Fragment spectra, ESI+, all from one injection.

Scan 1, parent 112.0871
95.0603, 999 [C5H7N2+ (NH3 lost)] / 112.0865, 173 [precursor] / 68.0494, 101 [C4H6N+ (CH4N2 lost)] / 83.0602, 82 [C4H7N2+ (CH3N lost)]
[M+H]+ of C5H9N3, probably Histamine, NCCc1c[nH]cn1. Likely class: Organonitrogen compounds. RT = 7.8 min.
Ranked candidates for C5H9N3 [M+H]+: Histamine, NCCc1c[nH]cn1: 83%; not listed: 17%

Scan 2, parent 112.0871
95.0603, 999 [C5H7N2+ (NH3 lost)] / 112.0867, 189 [precursor] / 68.0495, 117 [C4H6N+ (CH4N2 lost)] / 83.0603, 107 [C4H7N2+ (CH3N lost)] / 95.0237, 63
[M+H]+ of C5H9N3, probably Histamine, NCCc1c[nH]cn1. Likely class: Organonitrogen compounds. RT = 7.3 min.
Ranked candidates for C5H9N3 [M+H]+: Histamine, NCCc1c[nH]cn1: 83%; not listed: 17%

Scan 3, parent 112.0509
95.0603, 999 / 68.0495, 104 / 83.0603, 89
Ion formula probably C4H6N3O+. May be an in-source fragment. Much of the strong signal is not assigned to this ion. RT = 6.4 min

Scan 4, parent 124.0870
124.0866, 999 [precursor] / 95.0603, 525 [C5H7N2+ (CH3N lost)] / 83.0601, 122 [C4H7N2+ (C2H3N lost)] / 57.0525, 67 / 104.9205, 61 / 76.9261, 58
Likely formula C6H9N3 ([M+H]+, ion C6H10N3+). RT = 6.6 min

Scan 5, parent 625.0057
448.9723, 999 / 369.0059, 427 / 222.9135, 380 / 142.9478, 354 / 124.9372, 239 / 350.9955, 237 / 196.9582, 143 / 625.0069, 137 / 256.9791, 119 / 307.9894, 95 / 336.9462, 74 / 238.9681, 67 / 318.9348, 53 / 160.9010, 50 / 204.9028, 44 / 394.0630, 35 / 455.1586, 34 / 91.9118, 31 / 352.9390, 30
Likely inorganic or metal-containing ion. RT = 7.5 min

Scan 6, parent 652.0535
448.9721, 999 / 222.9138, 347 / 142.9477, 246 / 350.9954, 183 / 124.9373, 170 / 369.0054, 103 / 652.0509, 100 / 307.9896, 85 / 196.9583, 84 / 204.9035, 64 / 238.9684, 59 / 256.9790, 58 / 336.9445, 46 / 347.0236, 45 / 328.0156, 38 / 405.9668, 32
Likely inorganic or metal-containing ion. RT = 6.7 min

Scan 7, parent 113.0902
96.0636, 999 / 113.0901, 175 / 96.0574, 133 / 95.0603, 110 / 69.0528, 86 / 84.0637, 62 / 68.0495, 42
Ion formula probably C5H10N3+. What was isolated is the M+1 isotope of that ion. RT = 6.1 min

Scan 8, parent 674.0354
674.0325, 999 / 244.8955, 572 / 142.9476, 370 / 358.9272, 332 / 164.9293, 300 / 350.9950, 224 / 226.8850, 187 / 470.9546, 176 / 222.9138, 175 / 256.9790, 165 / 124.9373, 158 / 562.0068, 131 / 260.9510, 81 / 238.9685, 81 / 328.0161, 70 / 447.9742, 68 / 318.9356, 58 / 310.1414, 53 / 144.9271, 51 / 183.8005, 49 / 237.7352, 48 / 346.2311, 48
Likely inorganic or metal-containing ion. RT = 6.7 min

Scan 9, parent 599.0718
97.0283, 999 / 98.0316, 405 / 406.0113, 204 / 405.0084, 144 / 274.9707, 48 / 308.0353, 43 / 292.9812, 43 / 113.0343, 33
Likely formula C15H22N2O18P2 ([M+NH4]+, ion C15H26N3O18P2+). Likely class: Pyrimidine nucleotides. What was isolated is the M+1 isotope of that ion. RT = 7.5 min

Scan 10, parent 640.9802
464.9457, 999 / 384.9796, 278 / 366.9691, 182 / 158.9216, 90 / 640.9811, 82 [precursor] / 212.9316, 73 [CH4NaO7P2+] / 238.8878, 72 / 316.9422, 68 / 52.0565, 56 / 140.9108, 56 / 474.1918, 56 / 99.8801, 56 / 155.8525, 49 / 162.1761, 48 / 155.1603, 48 / 256.9007, 48
Ion formula probably C15H21KN2NaO18P2+. This ion alone may not settle the call. RT = 7.5 min

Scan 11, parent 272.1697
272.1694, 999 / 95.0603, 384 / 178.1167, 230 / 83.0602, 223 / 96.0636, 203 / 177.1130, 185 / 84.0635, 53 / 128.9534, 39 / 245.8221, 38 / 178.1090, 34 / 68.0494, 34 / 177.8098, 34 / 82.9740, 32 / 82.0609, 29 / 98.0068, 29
Likely formula C14H18N6 ([M+H]+, ion C14H19N6+). What was isolated is the M+1 isotope of that ion. RT = 7.4 min

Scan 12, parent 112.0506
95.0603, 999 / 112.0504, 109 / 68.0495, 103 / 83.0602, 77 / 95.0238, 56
Ion formula probably C4H6N3O+. This spectrum alone may not be enough to confirm it. Much of the strong signal is not assigned to this ion. RT = 7.1 min

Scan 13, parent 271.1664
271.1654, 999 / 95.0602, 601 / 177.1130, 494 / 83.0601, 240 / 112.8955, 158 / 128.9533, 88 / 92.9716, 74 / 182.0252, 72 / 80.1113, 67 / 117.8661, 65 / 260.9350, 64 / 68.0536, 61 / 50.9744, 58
Low-mass fragments fit 95.0602 C5H7N2+, 83.0601 C4H7N2+. Ranked ion formulas (unconfirmed): C14H19N6+ (score 0.19, explains 44%). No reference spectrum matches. RT = 7.9 min

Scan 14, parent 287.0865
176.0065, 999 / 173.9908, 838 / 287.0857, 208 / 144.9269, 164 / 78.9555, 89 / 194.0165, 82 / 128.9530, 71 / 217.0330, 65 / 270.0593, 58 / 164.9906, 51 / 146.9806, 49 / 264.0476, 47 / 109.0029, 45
Ranked ion formulas (unconfirmed): C11H15N2O7+ (score 0.49, explains 58%). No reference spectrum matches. RT = 6.1 min

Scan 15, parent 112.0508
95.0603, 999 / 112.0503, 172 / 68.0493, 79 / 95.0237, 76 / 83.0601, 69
Ion formula probably C4H6N3O+. May be an in-source fragment. Much of the strong signal is not assigned to this ion. RT = 7.6 min

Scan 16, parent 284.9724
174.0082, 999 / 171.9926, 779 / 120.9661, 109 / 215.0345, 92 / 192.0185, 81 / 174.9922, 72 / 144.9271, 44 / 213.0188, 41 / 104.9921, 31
Likely inorganic or metal-containing ion. This scan alone may not settle the call. RT = 6.1 min

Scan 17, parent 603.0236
426.9901, 999 / 200.9319, 398 / 347.0239, 213 / 249.0474, 157 / 329.0136, 149 / 296.9525, 93 / 216.9869, 89 [C5H7NaO6P+] / 97.0284, 73 [C5H5O2+] / 314.9635, 48 / 120.9659, 38 / 119.0102, 34 / 184.0599, 34
Tentatively Uridine 5'-diphosphoglucuronic acid, O=C(O)C1OC(OP(=O)(O)OP(=O)(O)OCC2OC(n3ccc(=O)[nH]c3=O)C(O)C2O)C(O)C(O)C1O or a related isomer (C15H22N2O18P2, [M+Na]+). Likely class: Pyrimidine nucleotides. RT = 7.5 min.
Ranked candidates for C15H22N2O18P2 [M+Na]+: Uridine 5'-diphosphoglucuronic acid, O=C(O)C1OC(OP(=O)(O)OP(=O)(O)OCC2OC(n3ccc(=O)[nH]c3=O)C(O)C2O)C(O)C(O)C1O: 53%; O=CC(O)C(O)C(O)C(O)C(=O)OP(=O)(OCC1OC(n2ccc(=O)[nH]c2=O)C(O)C1O)OP(=O)(O)O: 9%; O=CC(OP(=O)(OCC1OC(n2ccc(=O)[nH]c2=O)C(O)C1O)OP(=O)(O)O)C(O)C(O)C(O)C(=O)O: 7%; O=CC(O)C(O)C(O)C(OP(=O)(OCC1OC(n2ccc(=O)[nH]c2=O)C(O)C1O)OP(=O)(O)O)C(=O)O: 5%; not listed: 26%

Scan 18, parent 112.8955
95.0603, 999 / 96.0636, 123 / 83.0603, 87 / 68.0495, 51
No formula scored well. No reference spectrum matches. RT = 6.1 min

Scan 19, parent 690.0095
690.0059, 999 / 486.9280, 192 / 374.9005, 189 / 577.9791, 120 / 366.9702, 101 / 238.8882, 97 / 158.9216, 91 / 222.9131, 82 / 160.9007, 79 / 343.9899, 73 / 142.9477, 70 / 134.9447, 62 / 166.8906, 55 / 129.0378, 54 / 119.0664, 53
Likely inorganic or metal-containing ion. RT = 6.7 min

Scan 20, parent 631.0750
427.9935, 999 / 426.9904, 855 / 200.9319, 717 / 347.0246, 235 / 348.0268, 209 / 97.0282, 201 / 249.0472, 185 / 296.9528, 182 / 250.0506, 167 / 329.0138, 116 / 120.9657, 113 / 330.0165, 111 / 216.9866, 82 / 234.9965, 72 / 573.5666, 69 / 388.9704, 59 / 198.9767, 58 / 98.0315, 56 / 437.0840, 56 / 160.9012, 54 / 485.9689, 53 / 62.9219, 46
Precursor loses C8H13NO5 to 427.9935. Low-mass fragments fit 97.0282 C5H5O2+. No formula scored well. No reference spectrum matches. RT = 6.7 min

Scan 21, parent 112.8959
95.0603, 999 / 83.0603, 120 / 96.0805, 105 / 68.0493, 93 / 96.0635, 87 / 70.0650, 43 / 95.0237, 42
No formula scored well. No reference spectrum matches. RT = 6.9 min

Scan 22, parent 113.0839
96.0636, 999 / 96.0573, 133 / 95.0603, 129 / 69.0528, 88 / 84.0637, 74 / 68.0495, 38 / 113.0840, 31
Precursor loses NH3 to 96.0573. No formula scored well. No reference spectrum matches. RT = 6.1 min

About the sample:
Instrument: Thermo Fusion
This injection: material: metabolite standards; run type: standard; method: positive ion mode
Data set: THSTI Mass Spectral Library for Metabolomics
